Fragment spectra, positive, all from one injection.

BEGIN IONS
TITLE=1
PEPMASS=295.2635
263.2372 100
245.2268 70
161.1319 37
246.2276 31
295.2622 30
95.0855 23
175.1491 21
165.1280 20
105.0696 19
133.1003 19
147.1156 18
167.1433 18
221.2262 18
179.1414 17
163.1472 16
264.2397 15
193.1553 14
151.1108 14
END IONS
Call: Precursor loses CH4O to 263.2372. C19H35O2+; most likely C19H34O2 as [M+H]+. No structure assigned. Class: Fatty Acyls. RT 10.9 min.

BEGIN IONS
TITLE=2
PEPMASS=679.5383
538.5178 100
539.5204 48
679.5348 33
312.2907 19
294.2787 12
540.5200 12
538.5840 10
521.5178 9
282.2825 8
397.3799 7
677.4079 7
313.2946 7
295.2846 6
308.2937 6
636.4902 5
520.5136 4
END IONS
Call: Precursor loses C2H8NO4P to 538.5178. A weak lead: PE-Cer 34:0;O3, C36H75N2O7P, [M+H]+. RT 10.9 min.

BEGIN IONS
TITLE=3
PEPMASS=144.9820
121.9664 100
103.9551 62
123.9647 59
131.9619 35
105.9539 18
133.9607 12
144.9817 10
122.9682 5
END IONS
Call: Reads as inorganic or metal-containing ion. RT 11.0 min.

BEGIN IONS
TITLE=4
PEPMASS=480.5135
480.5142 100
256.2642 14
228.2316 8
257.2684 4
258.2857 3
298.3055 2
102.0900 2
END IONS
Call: C32H66NO+; most likely C32H65NO as [M+H]+. No structure assigned. RT 11.0 min.
Candidates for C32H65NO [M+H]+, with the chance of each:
- N-octadecyltetradecanamide, CCCCCCCCCCCCCCCCCCNC(=O)CCCCCCCCCCCCC 0.46
- N-hexadecylhexadecanamide, CCCCCCCCCCCCCCCCNC(=O)CCCCCCCCCCCCCCC 0.16
- something else 0.38

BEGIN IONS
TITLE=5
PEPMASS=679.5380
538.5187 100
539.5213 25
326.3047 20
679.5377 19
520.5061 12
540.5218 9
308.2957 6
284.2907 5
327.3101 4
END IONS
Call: Precursor loses C2H8NO4P to 538.5187. A weak lead: PE-Cer 34:0;O3, C36H75N2O7P, [M+H]+. RT 11.1 min.

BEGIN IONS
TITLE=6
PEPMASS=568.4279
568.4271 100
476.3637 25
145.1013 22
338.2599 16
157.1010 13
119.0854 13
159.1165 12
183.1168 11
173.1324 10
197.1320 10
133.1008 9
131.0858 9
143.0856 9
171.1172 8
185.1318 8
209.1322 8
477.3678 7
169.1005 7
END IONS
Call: Fragments with one fitting formula: 173.1324 C13H17+, 159.1165 C12H15+, 157.1010 C12H13+, 145.1013 C11H13+, 119.0854 C9H11+. Candidate ion formulas, none certain: C36H59NO2P+ (score 0.11, explains 96%). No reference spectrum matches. RT 11.1 min.

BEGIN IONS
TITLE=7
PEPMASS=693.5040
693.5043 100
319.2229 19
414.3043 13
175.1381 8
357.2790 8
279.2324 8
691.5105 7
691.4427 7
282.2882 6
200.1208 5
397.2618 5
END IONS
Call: The ion is C42H70NaO6+. Another ion of the same compound would help confirm this. RT 11.3 min.

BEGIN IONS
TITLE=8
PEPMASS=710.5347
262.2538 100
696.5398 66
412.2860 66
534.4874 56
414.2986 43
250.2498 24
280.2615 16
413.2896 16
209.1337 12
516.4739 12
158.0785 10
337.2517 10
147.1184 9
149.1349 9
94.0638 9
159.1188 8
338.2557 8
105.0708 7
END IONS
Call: C44H72NO6+; most likely C44H71NO6 as [M+H]+. No structure assigned. Class: Steroids and steroid derivatives. A better scan would help confirm this. RT 11.4 min.
Candidates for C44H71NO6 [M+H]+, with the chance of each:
- CCCCCC=CCC=CCC=CCCCCC(=O)OC1CCC2(C)C(CCC3C2CC(O)C2(C)C(C(C)CCC(=O)NCC(=O)O)CCC32)C1 (in silico) 0.13
- something else 0.87

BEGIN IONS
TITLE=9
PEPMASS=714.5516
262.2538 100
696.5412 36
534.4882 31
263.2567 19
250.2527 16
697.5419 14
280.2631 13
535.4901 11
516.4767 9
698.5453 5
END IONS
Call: Precursor loses H2O to 696.5412, C6H12O6 to 534.4882. A weak lead: HexCer 34:2;O3, C40H75NO9, [M+H]+. RT 11.4 min.

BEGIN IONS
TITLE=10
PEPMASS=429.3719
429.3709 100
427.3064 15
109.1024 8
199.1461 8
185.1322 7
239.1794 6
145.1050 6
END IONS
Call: The ion is C29H49O2+. A better scan would help confirm this. RT 11.5 min.

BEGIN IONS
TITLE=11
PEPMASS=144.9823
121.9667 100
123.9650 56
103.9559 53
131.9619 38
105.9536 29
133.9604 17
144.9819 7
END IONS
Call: Reads as inorganic or metal-containing ion. RT 11.5 min.

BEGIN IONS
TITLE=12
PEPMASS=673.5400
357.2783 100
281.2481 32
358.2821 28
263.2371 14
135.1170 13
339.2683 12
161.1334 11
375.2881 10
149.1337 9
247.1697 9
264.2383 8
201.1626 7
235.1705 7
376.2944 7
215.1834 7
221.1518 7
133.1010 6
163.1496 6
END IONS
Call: [M+H]+ of C42H72O6; probably CCCCCCCCC=CCCCCCCCC(=O)OC1CCC2(C)C(C1)CC(O)C1C2CC(O)C2(C)C(C(C)CCC(=O)O)CCC12 or a near isomer. RT 11.7 min.

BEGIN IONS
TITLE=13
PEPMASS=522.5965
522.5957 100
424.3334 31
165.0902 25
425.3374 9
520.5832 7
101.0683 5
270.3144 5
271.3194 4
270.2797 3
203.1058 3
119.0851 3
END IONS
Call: The ion is C36H76N+. A better scan would help confirm this. RT 11.7 min.

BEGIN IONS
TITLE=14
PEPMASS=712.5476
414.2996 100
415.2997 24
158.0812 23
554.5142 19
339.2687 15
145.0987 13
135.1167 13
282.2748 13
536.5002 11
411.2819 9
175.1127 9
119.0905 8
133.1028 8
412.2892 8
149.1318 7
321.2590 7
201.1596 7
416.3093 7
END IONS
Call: Tentative composition C42H75NNaO6+. Another ion of the same compound would help confirm this. RT 11.7 min.

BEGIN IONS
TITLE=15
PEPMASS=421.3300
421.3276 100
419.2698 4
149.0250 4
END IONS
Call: The ion is C24H46NaO4+. Another ion of the same compound would help confirm this. RT 11.8 min.

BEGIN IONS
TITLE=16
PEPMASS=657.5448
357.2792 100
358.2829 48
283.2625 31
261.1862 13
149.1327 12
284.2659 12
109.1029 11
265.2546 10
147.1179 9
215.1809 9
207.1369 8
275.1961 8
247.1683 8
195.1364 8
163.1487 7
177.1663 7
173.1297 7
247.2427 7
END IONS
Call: Tentative composition C42H73O5+. Another ion of the same compound would help confirm this. RT 11.8 min.

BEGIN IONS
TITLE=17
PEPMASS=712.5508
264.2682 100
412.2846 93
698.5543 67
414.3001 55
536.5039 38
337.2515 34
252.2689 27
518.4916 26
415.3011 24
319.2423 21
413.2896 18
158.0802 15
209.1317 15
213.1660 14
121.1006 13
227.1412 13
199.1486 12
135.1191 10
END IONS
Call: Tentative composition C44H74NO6+. RT 11.9 min.
Candidates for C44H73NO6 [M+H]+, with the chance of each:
- CCCCCC=CCC=CCCCCCCCC(=O)OC1CCC2(C)C(CCC3C2CC(O)C2(C)C(C(C)CCC(=O)NCC(=O)O)CCC32)C1 0.40
- something else 0.60

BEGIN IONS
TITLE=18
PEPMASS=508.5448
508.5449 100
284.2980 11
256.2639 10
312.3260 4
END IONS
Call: C34H70NO+; most likely C34H69NO as [M+H]+. No structure assigned. RT 11.9 min.
Candidates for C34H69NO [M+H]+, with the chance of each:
- N-octadecylhexadecanamide, CCCCCCCCCCCCCCCCCCNC(=O)CCCCCCCCCCCCCCC 0.33
- N-hexadecyloctadecanamide, CCCCCCCCCCCCCCCCCC(=O)NCCCCCCCCCCCCCCCC 0.23
- 3,7,11,15-tetramethyl-N-tetradecylhexadecanamide, CCCCCCCCCCCCCCNC(=O)CC(C)CCCC(C)CCCC(C)CCCC(C)C 0.06
- something else 0.38

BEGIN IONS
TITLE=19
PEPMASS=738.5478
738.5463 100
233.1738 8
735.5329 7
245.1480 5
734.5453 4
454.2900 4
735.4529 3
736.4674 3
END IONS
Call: Tentative composition C40H77NNaO9+. A better scan would help confirm this. RT 11.9 min.

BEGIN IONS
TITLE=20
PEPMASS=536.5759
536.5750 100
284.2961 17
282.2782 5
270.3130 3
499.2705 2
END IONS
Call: [M+H]+ of C36H73NO; a weak lead is N-octadecyloctadecanamide, CCCCCCCCCCCCCCCCCCNC(=O)CCCCCCCCCCCCCCCCC or something close to it. Class: Fatty Acyls. RT 12.0 min.
Candidates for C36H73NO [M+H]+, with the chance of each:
- N-octadecyloctadecanamide, CCCCCCCCCCCCCCCCCCNC(=O)CCCCCCCCCCCCCCCCC 0.52
- 16-methyl-N-(16-methylheptadecyl)heptadecanamide, CC(C)CCCCCCCCCCCCCCCNC(=O)CCCCCCCCCCCCCCC(C)C 0.17
- something else 0.31

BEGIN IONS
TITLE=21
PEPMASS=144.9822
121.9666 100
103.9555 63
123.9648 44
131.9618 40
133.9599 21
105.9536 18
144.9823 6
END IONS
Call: Reads as inorganic or metal-containing ion. RT 12.0 min.

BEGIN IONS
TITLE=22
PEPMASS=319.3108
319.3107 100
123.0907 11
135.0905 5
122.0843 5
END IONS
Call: [M]+ of C21H39N2; probably N,N-dimethyl-1-tetradecylpyridin-1-ium-4-amine, CCCCCCCCCCCCCC[n+]1ccc(N(C)C)cc1 or a near isomer. RT 12.0 min.
Candidates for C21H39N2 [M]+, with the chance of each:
- N,N-dimethyl-1-tetradecylpyridin-1-ium-4-amine, CCCCCCCCCCCCCC[n+]1ccc(N(C)C)cc1 0.73
- something else 0.27

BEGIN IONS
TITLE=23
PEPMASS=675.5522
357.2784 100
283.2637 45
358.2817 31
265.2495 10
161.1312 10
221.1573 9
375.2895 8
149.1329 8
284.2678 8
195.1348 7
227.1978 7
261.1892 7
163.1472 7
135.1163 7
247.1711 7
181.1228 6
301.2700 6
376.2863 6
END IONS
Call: Fragments with one fitting formula: 163.1472 C12H19+, 149.1329 C11H17+, 135.1163 C10H15+. No confident formula. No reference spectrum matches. RT 12.1 min.

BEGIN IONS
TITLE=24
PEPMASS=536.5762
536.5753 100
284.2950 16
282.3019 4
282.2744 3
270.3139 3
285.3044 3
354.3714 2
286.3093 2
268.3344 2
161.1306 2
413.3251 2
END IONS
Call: Tentative composition C36H74NO+. A better scan would help confirm this. RT 12.1 min.
Candidates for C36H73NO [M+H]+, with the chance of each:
- N-octadecyloctadecanamide, CCCCCCCCCCCCCCCCCCNC(=O)CCCCCCCCCCCCCCCCC 0.16
- 16-methyl-N-(16-methylheptadecyl)heptadecanamide, CC(C)CCCCCCCCCCCCCCCNC(=O)CCCCCCCCCCCCCCC(C)C 0.04
- something else 0.80

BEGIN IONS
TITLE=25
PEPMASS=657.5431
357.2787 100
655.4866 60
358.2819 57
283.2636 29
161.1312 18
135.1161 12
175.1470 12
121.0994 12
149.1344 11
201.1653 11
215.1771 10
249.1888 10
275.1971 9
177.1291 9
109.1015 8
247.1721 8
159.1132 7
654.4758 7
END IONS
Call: Tentative composition C42H73O5+. Another ion of the same compound would help confirm this. RT 12.1 min.

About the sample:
Source: Homo sapiens
Mass spectrometer: maXis
Study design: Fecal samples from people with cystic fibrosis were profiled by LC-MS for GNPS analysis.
Sample: clinical group: cystic fibrosis; material: feces
Title: CF Fecal study
Tags: cystic fibrosis, fecal
